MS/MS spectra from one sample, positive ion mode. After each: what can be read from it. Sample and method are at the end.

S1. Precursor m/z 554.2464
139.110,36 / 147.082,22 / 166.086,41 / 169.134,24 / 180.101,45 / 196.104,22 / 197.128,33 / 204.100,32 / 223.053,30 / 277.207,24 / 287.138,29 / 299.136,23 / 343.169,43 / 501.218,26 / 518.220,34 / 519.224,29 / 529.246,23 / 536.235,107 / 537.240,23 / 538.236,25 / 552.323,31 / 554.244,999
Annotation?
Mass differences fit H2O to 536.235. Candidate ion formulas, none certain: C30H34F2N3O5+ (score 0.17, explains 78%); C27H35F3N3O6+ (score 0.11, explains 78%). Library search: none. RT = 356 s

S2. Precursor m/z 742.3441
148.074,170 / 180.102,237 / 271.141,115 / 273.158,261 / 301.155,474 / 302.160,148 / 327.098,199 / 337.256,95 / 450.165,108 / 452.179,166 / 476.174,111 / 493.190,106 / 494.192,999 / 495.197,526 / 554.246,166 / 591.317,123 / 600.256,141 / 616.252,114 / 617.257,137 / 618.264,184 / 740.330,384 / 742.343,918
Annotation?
No confident formula. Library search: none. RT = 357 s

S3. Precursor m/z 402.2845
93.070,78 = C7H9+ / 95.086,131 / 107.085,135 = C8H11+ / 121.101,154 = C9H13+ / 124.074,43 = C7H10NO+ / 137.132,276 = C10H17+ / 138.136,44 / 144.102,185 = C7H14NO2+ / 155.142,499 = C10H19O+ / 156.146,71 / 163.148,398 = C12H19+ / 164.149,48 / 166.086,40 = C9H12NO2+ / 180.101,41 = C10H14NO2+ / 181.158,166 = C12H21O+ / 199.169,148 = C12H23O2+ / 223.174,47 / 241.181,112 / 325.199,193 = C18H29O5+ (C3H11NO lost) / 326.199,43 / 343.164,49 / 402.284,999 = precursor
What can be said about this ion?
Likely formula C21H39NO6 ([M+H]+, ion C21H40NO6+). (p = 0.86). RT = 359 s

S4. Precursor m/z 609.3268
120.080,30 / 124.077,66 / 164.068,63 / 166.087,40 / 180.101,999 = C10H14NO2+ / 181.105,104 / 182.081,152 = C9H12NO3+ / 183.086,27 / 287.137,83 = C16H19N2O3+ / 290.100,30 / 297.122,31 / 301.153,109 = C17H21N2O3+ / 303.170,543 = C17H23N2O3+ / 304.174,100 / 305.175,43 / 317.147,50 = C17H21N2O4+ / 347.159,45 = C18H23N2O5+ / 482.226,35 / 484.244,128 / 485.240,56 / 554.247,54 / 607.359,29
Annotation?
Likely formula C33H44N4O7 ([M+H]+, ion C33H45N4O7+). Likely class: Tetrapyrroles and derivatives. (p = 0.83). RT = 359 s.
Possible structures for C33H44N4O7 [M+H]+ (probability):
CCC1=C(C)C(Cc2[nH]c(Cc3[nH]c(CC4NC(=O)C(C)=C4CCO)c(C)c3CCC(=O)O)c(CCC(=O)O)c2C)NC1=O 30%
CC=C1C(=O)NC(Cc2[nH]c(Cc3[nH]c(=CC4NC(=O)C(C)C4CC)c(=CO)c3CCC(=O)O)c(CCC(=O)O)c2C)C1C 4%
CCC1C(=O)NC(Cc2[nH]c(Cc3[nH]c(C=C4NC(=O)C(C)C4CC)c(C)c3CCC(=O)O)c(CCC(=O)O)c2C)C1=CO 4%
other 62%

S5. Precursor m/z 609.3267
124.077,66 / 164.070,55 = C9H10NO2+ / 166.085,32 / 180.102,999 = C10H14NO2+ / 181.105,117 / 182.080,155 = C9H12NO3+ / 287.138,71 = C16H19N2O3+ / 288.143,31 / 301.153,94 = C17H21N2O3+ / 303.169,502 = C17H23N2O3+ / 304.174,126 / 317.150,61 = C17H21N2O4+ / 343.169,29 / 347.163,32 / 361.175,53 = C19H25N2O5+ / 452.245,38 / 462.264,31 / 470.261,58 = C26H36N3O5+ / 482.232,31 / 484.243,175 = C26H34N3O6+ / 485.246,90 / 486.249,40
Best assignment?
Likely formula C33H44N4O7 ([M+H]+, ion C33H45N4O7+). Likely class: Tetrapyrroles and derivatives. (p = 0.83). RT = 364 s.
Possible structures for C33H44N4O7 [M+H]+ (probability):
CCC1=C(C)C(Cc2[nH]c(Cc3[nH]c(CC4NC(=O)C(C)=C4CCO)c(C)c3CCC(=O)O)c(CCC(=O)O)c2C)NC1=O 30%
CC=C1C(=O)NC(Cc2[nH]c(Cc3[nH]c(=CC4NC(=O)C(C)C4CC)c(=CO)c3CCC(=O)O)c(CCC(=O)O)c2C)C1C 4%
CCC1C(=O)NC(Cc2[nH]c(Cc3[nH]c(C=C4NC(=O)C(C)C4CC)c(C)c3CCC(=O)O)c(CCC(=O)O)c2C)C1=CO 4%
other 62%

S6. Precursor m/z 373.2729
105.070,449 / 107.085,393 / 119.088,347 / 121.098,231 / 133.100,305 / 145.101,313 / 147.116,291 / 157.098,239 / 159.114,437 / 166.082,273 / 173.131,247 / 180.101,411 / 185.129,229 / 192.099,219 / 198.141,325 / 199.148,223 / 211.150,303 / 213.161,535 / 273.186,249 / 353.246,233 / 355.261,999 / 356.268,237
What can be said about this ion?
The ion is C24H37O3+. Much of the strong signal is not assigned to this ion. RT = 364 s

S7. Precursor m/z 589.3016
299.138,85 = C17H19N2O3+ / 301.155,58 = C17H21N2O3+ / 333.184,83 = C23H25O2+ / 343.164,129 = C19H23N2O4+ / 344.171,62 / 346.190,178 = C22H24N3O+ / 348.206,262 = C22H26N3O+ / 349.208,51 / 392.197,146 = C23H26N3O3+ / 404.196,51 = C24H26N3O3+ / 405.204,91 = C26H29O4+ / 406.212,181 = C24H28N3O3+ / 407.214,60 / 421.234,177 / 447.213,79 = C28H31O5+ / 462.202,155 / 463.208,123 = C28H31O6+ / 464.217,999 = C26H30N3O5+ / 465.224,719 = C28H33O6+ / 466.231,391 = C26H32N3O5+ / 467.237,132 / 589.301,187 = precursor
Identity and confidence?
Likely formula C33H40N4O6 ([M+H]+, ion C33H41N4O6+). Likely class: Tetrapyrroles and derivatives. (p = 0.86). RT = 365 s.
Possible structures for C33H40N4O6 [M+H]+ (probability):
CC=C1C(=CC2=NC(=Cc3[nH]c(CC4NC(=O)C(CC)=C4C)c(C)c3CCC(=O)O)C(CCC(=O)O)=C2C)NC(=O)C1C (in silico) 13%
other 87%

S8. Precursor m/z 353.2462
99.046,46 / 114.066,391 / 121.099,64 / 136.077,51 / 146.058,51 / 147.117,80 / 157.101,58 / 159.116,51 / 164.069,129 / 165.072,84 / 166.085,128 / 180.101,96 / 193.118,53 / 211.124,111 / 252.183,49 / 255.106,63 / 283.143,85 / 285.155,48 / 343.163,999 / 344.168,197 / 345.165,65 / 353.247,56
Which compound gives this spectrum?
Tentative composition C24H33O2+. Possibly formed in the source. Much of the strong signal is not assigned to this ion. RT = 369 s

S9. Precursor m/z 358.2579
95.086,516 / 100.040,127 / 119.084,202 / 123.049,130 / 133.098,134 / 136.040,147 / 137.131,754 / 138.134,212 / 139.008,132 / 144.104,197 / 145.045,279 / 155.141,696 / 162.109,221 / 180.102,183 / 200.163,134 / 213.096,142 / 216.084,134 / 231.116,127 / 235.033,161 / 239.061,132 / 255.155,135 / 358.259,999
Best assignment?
Tentative composition C19H36NO5+. Much of the strong signal is not assigned to this ion. RT = 369 s

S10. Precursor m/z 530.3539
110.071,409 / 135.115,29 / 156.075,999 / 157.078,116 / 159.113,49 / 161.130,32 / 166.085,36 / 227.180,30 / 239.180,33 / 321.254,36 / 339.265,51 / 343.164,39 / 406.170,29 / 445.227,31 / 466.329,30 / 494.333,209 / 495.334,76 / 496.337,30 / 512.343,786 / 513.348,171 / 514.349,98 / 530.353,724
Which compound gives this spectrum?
Mass differences fit H2O to 512.343, 2 H2O to 494.333. Low-mass fragments fit 110.071 C5H8N3+. No confident formula. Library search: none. RT = 372 s

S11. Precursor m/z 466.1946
147.117,400 = C11H15+ / 163.086,319 = C9H11N2O+ / 224.103,528 = C10H14N3O3+ / 227.116,798 = C14H15N2O+ / 239.117,678 = C15H15N2O+ / 253.096,485 = C15H13N2O2+ / 268.120,302 = C16H16N2O2+• / 269.104,564 = C16H15NO3+• / 284.109,290 / 285.120,678 = C13H19NO6+• / 286.128,792 = C13H20NO6+ / 287.133,315 / 297.120,418 = C14H19NO6+• / 304.114,579 / 346.153,339 = C21H20N3O2+ / 355.261,516 / 391.151,343 / 393.167,319 = C24H25O5+ (CH3N3O lost) / 406.173,790 = C23H24N3O4+ (C2H4O2 lost) / 407.176,278 / 451.172,420 = C24H25N3O6+• / 466.194,999 = precursor
What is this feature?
Tentative composition C25H28N3O6+. This scan alone may not settle the call. (p = 0.73). RT = 375 s.
Possible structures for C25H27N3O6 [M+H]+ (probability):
Uroerythrin, C=CC1=C(C)C(=O)N=C1C=c1[nH]c(=Cc2[nH]c(O)c(C)c2CCC(=O)O)c(CCC(=O)O)c1C 15%
C=CC1=C(C)C(C=c2[nH]c(=Cc3[nH]c(O)c(C)c3CCC(=O)O)c(CCC(=O)O)c2C)=NC1=O 5%
C=CC1=C(C)C(=O)NC1=Cc1[nH]c(C=C2NC(=O)C(C)=C2CCC(=O)O)c(CCC(=O)O)c1C 4%
C=CC1=C(C)C(=Cc2[nH]c(C=C3NC(=O)C(C)=C3CCC(=O)O)c(CCC(=O)O)c2C)NC1=O 4%
other 72%

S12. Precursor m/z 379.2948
109.101,314 = C8H13+ / 133.065,197 = C9H9O+ / 133.101,197 = C10H13+ / 143.085,207 = C11H11+ / 147.079,387 / 151.073,378 / 157.101,227 = C12H13+ / 161.096,241 = C11H13O+ / 163.075,430 = C10H11O2+ / 175.075,260 = C11H11O2+ / 175.111,316 = C12H15O+ / 185.096,227 = C13H13O+ / 185.132,278 = C14H17+ / 203.107,217 = C13H15O2+ / 227.176,305 = C12H23N2O2+ / 245.187,438 / 273.182,431 / 290.211,235 = C18H28NO2+ (C4H11NO lost) / 344.258,999 = C22H34NO2+ (H2O + NH3 lost) / 345.259,241 / 361.284,857 = C22H37N2O2+ (H2O lost) / 362.292,200 = C22H38N2O2+•
What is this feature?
Tentative composition C22H39N2O3+. (p = 0.54). RT = 389 s

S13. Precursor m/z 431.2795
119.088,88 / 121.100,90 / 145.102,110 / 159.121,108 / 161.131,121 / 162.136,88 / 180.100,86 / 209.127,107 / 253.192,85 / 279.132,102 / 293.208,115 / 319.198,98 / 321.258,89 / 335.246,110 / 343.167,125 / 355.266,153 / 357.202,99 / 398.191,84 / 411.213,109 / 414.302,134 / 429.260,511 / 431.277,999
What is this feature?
Tentative composition C26H39O5+. RT = 391 s

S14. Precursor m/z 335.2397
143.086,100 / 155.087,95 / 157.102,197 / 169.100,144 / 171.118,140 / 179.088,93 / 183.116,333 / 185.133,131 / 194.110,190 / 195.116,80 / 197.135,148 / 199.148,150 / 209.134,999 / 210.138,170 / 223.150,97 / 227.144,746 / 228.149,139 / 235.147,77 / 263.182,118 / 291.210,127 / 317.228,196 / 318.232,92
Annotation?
Mass differences fit H2O to 317.228. Candidate ion formulas, none certain: C21H35OS+ (score 0.40, explains 65%). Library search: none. RT = 393 s

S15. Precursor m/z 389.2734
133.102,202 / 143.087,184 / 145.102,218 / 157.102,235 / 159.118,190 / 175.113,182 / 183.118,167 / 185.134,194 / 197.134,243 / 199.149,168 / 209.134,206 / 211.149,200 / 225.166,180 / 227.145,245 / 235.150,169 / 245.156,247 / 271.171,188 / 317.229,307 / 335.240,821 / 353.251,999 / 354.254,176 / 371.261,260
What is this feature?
Mass differences fit H2O to 371.261, 2 H2O to 353.251, 3 H2O to 335.240. No confident formula. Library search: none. RT = 394 s

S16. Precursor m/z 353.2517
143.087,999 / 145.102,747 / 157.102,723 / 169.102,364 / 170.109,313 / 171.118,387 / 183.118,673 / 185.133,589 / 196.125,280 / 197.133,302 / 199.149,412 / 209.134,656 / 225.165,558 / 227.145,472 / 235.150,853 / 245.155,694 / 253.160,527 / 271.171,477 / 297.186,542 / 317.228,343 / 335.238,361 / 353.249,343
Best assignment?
Mass differences fit 2 H2O to 317.228. No confident formula. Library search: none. RT = 394 s

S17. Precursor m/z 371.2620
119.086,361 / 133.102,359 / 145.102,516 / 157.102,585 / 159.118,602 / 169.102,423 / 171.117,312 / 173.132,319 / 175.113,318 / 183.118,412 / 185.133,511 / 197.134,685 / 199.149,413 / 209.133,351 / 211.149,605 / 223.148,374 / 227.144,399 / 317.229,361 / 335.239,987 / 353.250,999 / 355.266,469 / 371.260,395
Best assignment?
Mass differences fit H2O to 353.250, 2 H2O to 335.239, 3 H2O to 317.229. Low-mass fragments fit 169.102 C13H13+, 119.086 C9H11+. No confident formula. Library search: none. RT = 394 s

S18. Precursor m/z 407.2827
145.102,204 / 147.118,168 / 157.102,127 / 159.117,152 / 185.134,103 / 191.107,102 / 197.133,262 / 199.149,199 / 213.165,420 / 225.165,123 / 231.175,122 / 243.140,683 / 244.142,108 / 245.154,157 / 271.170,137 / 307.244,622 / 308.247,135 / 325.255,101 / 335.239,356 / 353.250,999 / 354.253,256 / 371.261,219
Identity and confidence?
Mass differences fit 2 H2O to 371.261, 3 H2O to 353.250. Low-mass fragments fit 159.117 C12H15+. No confident formula. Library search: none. RT = 395 s

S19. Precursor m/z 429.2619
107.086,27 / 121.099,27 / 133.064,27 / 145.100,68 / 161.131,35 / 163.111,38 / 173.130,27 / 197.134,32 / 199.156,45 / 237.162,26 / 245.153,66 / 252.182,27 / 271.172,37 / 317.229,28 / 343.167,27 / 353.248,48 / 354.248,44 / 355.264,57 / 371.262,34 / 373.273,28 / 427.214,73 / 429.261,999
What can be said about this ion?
Tentative composition C24H38NaO5+. RT = 397 s

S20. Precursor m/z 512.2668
133.101,936 = C10H13+ / 135.117,285 = C10H15+ / 145.101,870 = C11H13+ / 147.116,479 = C11H15+ / 155.084,309 = C12H11+ / 157.099,593 / 159.116,999 = C12H15+ / 161.132,531 = C12H17+ / 173.132,266 = C13H17+ / 183.116,387 = C14H15+ / 187.144,234 / 197.133,298 = C15H17+ / 201.163,234 = C15H21+ / 211.148,370 = C16H19+ / 213.164,396 = C16H21+ / 215.178,590 = C16H23+ / 227.180,450 = C17H23+ / 251.179,239 = C19H23+ / 321.257,786 = C24H33+ / 322.260,295 / 339.268,795 = C24H35O+ / 340.268,405
Best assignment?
Tentative composition C26H42NO7S+. Likely class: Steroids and steroid derivatives. (p = 0.67). RT = 401 s.
Possible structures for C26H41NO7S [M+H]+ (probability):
CC(CCC(=O)NCC(=O)O)C1CCC2C3CC=C4CC(OS(=O)(=O)O)CCC4(C)C3CCC12C 13%
other 87%

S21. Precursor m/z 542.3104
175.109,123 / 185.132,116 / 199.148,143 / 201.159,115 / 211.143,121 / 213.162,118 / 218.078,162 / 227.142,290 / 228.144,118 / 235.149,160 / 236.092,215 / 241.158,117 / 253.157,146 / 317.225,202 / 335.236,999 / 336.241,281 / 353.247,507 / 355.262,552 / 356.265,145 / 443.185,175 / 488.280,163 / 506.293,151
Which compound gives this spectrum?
Mass differences fit 3 H2O to 488.280. No confident formula. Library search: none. RT = 402 s

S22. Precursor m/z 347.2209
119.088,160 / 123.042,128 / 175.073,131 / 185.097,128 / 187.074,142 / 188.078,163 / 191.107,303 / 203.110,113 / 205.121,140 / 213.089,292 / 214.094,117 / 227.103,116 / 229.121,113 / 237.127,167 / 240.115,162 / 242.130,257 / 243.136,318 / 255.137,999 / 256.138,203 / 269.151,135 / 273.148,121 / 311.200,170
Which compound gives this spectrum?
Tentative composition C21H31O4+. This scan alone may not settle the call. Much of the strong signal is not assigned to this ion. RT = 404 s

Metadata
The study covers: Homo sapiens, Rattus norvegicus
Mass spectrometer: maXis
Preparation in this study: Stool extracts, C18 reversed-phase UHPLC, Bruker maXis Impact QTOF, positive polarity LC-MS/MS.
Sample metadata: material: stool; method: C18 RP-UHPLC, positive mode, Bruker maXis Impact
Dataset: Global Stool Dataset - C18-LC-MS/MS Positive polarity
